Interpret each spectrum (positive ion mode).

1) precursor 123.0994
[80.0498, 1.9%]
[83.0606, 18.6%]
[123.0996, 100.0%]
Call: Best ion formula, uncertain: C8H12N+. What was isolated is the M+1 isotope of that ion. The spectrum may be mixed. Elutes at 790 s. Energy setting: 30.

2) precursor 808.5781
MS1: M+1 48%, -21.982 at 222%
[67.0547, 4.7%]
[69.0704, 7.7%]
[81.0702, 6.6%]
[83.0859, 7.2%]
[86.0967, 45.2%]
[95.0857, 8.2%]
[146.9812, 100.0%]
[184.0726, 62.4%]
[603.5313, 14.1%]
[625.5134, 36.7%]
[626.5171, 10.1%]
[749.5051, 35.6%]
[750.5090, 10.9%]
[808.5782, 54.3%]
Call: Ion C44H84NNaO8P+, likely [M+Na]+ of C44H84NO8P; structure open. Likely class: Glycerophospholipids. Confidence 0.70. Elutes at 789 s. Energy setting: 30.
Peak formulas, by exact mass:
  67.0547 C5H7+
  69.0704 C5H9+
  81.0702 C6H9+
  83.0859 C6H11+
  86.0967 C5H12N+
  95.0857 C7H11+
  146.9812 C2H5NaO4P+
  603.5313 C37H72NaO4+
  808.5782 precursor

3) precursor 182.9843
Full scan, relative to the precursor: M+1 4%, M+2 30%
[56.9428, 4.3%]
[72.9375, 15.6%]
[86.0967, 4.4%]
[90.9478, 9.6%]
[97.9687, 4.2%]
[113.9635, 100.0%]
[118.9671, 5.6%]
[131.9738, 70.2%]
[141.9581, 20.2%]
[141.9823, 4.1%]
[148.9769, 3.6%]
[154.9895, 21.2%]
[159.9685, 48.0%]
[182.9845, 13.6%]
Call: Likely inorganic or metal-containing ion. Confidence 0.80. Elutes at 789 s. Energy setting: 30.

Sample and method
Source: Homo sapiens
Strain: RKO
Time: 72 h pyruvate deprivation
Method: positive mode, HSS T3 reversed phase
Treatment: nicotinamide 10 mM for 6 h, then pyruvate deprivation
Material: colorectal cancer cells
This injection: sample source: cell
Dataset: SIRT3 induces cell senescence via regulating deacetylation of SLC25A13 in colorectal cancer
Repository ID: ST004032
